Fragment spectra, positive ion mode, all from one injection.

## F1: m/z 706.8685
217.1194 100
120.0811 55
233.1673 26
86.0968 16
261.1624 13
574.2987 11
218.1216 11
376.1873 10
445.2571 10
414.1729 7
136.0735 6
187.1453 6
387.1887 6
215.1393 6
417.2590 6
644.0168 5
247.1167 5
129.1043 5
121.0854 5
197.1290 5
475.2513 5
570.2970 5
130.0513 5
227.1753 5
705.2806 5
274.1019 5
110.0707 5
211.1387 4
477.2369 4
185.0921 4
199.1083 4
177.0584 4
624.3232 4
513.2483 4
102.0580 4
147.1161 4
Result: By mass alone: 120.0811 C8H10N+, 86.0968 C5H12N+. Possible markers: 120.0811 (phenylalanine immonium), 86.0968 (leucine or isoleucine immonium). tR 4.2 min.

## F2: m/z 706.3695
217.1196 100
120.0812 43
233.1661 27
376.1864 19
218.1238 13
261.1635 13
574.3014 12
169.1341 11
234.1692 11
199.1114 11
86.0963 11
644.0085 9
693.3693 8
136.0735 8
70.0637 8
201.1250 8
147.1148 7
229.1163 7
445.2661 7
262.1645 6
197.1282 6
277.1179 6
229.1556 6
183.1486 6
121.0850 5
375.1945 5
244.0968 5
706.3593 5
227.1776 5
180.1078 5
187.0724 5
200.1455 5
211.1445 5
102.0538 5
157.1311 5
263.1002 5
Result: By mass alone: 120.0812 C8H10N+, 86.0963 C5H12N+. Possible markers: 120.0812 (phenylalanine immonium). tR 4.2 min.

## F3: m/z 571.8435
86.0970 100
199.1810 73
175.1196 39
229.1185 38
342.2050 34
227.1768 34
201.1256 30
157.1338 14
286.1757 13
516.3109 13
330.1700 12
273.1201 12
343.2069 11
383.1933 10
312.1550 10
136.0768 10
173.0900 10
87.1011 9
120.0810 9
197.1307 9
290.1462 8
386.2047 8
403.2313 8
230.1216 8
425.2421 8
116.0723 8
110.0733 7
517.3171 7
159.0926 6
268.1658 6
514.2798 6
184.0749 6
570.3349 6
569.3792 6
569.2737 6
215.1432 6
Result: By mass alone: 136.0768 C8H10NO+, 120.0810 C8H10N+, 86.0970 C5H12N+. tR 4.5 min.

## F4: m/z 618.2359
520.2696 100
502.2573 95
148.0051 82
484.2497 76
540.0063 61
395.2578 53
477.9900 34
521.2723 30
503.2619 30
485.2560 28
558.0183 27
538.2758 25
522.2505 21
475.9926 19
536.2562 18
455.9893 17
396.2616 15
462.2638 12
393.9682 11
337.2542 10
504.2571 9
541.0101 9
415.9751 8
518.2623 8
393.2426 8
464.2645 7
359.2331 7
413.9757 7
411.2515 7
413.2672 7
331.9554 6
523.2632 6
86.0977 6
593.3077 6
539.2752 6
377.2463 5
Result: C26H45NNaO10S2+; most likely C26H45NO10S2 as [M+Na]+. No structure assigned. Class: Steroids and steroid derivatives. Confidence 0.98. tR 4.6 min.
Ranked candidates for C26H45NO10S2 [M+Na]+: 8% 3-Sulfocholyltaurine, CC(CCC(=O)NCCS(=O)(=O)O)C1CCC2C3C(O)CC4CC(OS(=O)(=O)O)CCC4(C)C3CC(O)C12C; 3% CC(CCC(=O)NCCS(=O)(=O)O)C1CCC2C3C(OS(=O)(=O)O)CC4CC(O)CCC4(C)C3CC(O)C12C; 89% none of these
Peak assignments: m/z 538.2758 C26H43NaO10+•; m/z 536.2562 C24H42NO10S+ (loss of C2H3NaS); m/z 522.2505 C25H41NNaO7S+ (loss of CH4O3S); m/z 413.2672 C24H38NaO4+; m/z 148.0051 C2H7NNaO3S+; m/z 86.0977 C5H12N+

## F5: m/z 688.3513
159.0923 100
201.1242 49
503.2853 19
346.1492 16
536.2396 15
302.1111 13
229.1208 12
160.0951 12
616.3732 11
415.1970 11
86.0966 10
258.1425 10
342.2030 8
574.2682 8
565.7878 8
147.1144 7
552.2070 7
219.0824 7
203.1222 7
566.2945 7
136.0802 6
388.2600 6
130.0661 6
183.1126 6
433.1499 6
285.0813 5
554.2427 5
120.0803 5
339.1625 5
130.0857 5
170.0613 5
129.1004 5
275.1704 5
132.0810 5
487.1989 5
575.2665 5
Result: By mass alone: 159.0923 C10H11N2+, 130.0661 C9H8N+, 86.0966 C5H12N+. Possible markers: 159.0923 (tryptophan immonium). tR 4.8 min.

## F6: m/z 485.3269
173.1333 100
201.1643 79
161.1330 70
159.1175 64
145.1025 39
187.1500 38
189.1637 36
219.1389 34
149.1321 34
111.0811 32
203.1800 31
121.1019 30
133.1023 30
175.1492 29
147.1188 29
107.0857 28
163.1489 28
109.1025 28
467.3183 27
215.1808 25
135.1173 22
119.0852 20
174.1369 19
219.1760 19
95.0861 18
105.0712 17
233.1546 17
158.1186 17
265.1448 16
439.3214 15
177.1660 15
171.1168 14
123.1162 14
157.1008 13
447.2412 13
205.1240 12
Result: C30H45O5+; most likely C30H44O5 as [M+H]+. No structure assigned. Class: Prenol lipids. Confidence 0.82. tR 5.2 min.
Peak assignments: m/z 467.3183 C30H43O4+ (loss of H2O); m/z 439.3214 C29H43O3+ (loss of CH2O2); m/z 265.1448 C15H21O4+; m/z 233.1546 C15H21O2+; m/z 219.1760 C15H23O+; m/z 219.1389 C14H19O2+; m/z 215.1808 C16H23+; m/z 205.1240 C13H17O2+; m/z 203.1800 C15H23+; m/z 201.1643 C15H21+; m/z 189.1637 C14H21+; m/z 187.1500 C14H19+; m/z 175.1492 C13H19+; m/z 173.1333 C13H17+; m/z 171.1168 C13H15+; m/z 163.1489 C12H19+; m/z 161.1330 C12H17+; m/z 159.1175 C12H15+; m/z 157.1008 C12H13+; m/z 149.1321 C11H17+; m/z 145.1025 C11H13+; m/z 135.1173 C10H15+; m/z 133.1023 C10H13+; m/z 123.1162 C9H15+; m/z 121.1019 C9H13+; m/z 119.0852 C9H11+; m/z 111.0811 C7H11O+; m/z 109.1025 C8H13+; m/z 107.0857 C8H11+; m/z 105.0712 C8H9+; m/z 95.0861 C7H11+

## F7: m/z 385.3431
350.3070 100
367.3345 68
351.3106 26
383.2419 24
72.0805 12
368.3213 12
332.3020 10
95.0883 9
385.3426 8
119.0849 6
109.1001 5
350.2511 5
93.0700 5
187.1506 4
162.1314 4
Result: Best ion formula, uncertain: C22H45N2O3+. Confidence 0.72. tR 5.5 min.
Peak assignments: m/z 385.3426 C22H45N2O3+ precursor; m/z 367.3345 C22H43N2O2+ (loss of H2O); m/z 350.3070 C22H40NO2+ (loss of H2O + NH3); m/z 119.0849 C9H11+; m/z 93.0700 C7H9+; m/z 72.0805 C4H10N+

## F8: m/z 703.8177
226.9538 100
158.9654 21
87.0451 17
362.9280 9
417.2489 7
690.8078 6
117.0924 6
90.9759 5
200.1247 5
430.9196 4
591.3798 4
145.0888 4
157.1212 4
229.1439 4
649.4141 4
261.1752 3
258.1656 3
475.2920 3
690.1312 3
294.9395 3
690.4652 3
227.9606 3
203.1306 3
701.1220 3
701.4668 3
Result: By mass alone: 117.0924 C6H13O2+, 87.0451 C4H7O2+. tR 12.0 min.

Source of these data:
Sample origin: Mus musculus
Acquired on: maXis
Study design: Mouse samples analysed by C18 reversed-phase LC-MS/MS in 96-well plate format as part of a SEED project.
Preparation in this study: C18 reversed-phase UHPLC on a Bruker maXis Impact, positive polarity LC-MS/MS.
Run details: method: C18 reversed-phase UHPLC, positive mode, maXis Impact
Dataset: SEED - select analysis files
Accession: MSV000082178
